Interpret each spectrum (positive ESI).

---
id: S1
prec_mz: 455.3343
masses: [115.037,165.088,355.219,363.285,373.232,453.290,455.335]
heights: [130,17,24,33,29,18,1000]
annotation: ["C3H8NaO3+","C8H14NaO2+",null,null,null,null,"C24H48NaO6+ precursor"]
ID: Ion formula probably C24H48NaO6+. tR 435 s.

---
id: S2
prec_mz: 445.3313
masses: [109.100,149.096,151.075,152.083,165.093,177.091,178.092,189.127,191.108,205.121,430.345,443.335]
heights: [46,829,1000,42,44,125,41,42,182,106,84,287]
annotation: [null,"C10H13O+","C9H11O2+",null,null,"C11H13O2+",null,"C13H17O+",null,null,null,null]
ID: Ion formula probably C28H45O4+. tR 467 s.

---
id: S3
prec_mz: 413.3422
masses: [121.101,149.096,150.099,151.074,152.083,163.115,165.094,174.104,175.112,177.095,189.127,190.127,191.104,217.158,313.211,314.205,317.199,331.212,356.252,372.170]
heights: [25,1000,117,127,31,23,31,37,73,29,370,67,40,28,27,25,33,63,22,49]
annotation: [null,"C10H13O+",null,null,null,null,null,null,"C12H15O+",null,"C13H17O+",null,null,null,null,null,null,null,null,null]
ID: Ion formula probably C28H45O2+. The call may need more than this one scan. tR 478 s.
Candidates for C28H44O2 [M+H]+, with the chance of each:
  14% CC(C)=CCCC(C)CCCC(C)=CCCC1(C)CCc2cc(O)c(C)c(C)c2O1
  8% CC(=CCCC1(C)CCc2c(C)c(O)cc(C)c2O1)CCC=C(C)CCCC(C)C
  78% other

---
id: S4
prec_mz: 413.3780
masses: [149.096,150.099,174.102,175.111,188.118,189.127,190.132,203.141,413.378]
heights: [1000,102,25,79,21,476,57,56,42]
annotation: ["C10H13O+",null,null,"C12H15O+",null,"C13H17O+",null,null,"C29H49O+ precursor"]
ID: Tentatively alpha-Tocopherol, Cc1c(C)c2c(c(C)c1O)CCC(C)(CCCC(C)CCCC(C)CCCC(C)C)O2 or a related isomer (C29H50O2, [M+H-H2O]+). Class: Prenol lipids. tR 479 s.
Candidates, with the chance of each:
  61% alpha-Tocopherol, Cc1c(C)c2c(c(C)c1O)CCC(C)(CCCC(C)CCCC(C)CCCC(C)C)O2 as [M+H-H2O]+
  4% 2,5,7,8-tetramethyl-2-(4,8,12-trimethyltridecyl)chromene, Cc1cc(C)c2c(c1C)OC(C)(CCCC(C)CCCC(C)CCCC(C)C)C=C2 as [M+H]+ (in silico)
  3% 2-hexadecyl-2,5,7,8-tetramethyl-3,4-dihydrochromen-6-ol, CCCCCCCCCCCCCCCCC1(C)CCc2c(C)c(O)c(C)c(C)c2O1 as [M+H-H2O]+
  3% Cc1cc(C)c2c(c1C)OC(C)(CCCC(C)CCCC(C)CCCC(C)C)C(O)C2 as [M+H-H2O]+
  3% Cc1c(C)c2c(c(C)c1O)CC(C)(CCCC(C)CCCC(C)CCCC(C)C)OC2 as [M+H-H2O]+
  26% other

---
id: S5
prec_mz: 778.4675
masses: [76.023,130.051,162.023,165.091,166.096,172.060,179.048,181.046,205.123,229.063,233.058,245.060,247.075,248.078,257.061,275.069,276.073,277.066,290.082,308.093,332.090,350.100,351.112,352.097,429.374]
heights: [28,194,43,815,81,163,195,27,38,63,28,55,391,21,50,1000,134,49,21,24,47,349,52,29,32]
annotation: [null,"C5H8NO3+",null,"C10H13O2+",null,"C7H10NO4+",null,null,null,null,null,null,null,null,null,null,null,null,null,null,"C12H18N3O6S+",null,"C14H23O8S+",null,null]
ID: Ion formula probably C41H68N3O9S+. tR 525 s.

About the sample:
Source: Mus musculus
Instrument: impact
This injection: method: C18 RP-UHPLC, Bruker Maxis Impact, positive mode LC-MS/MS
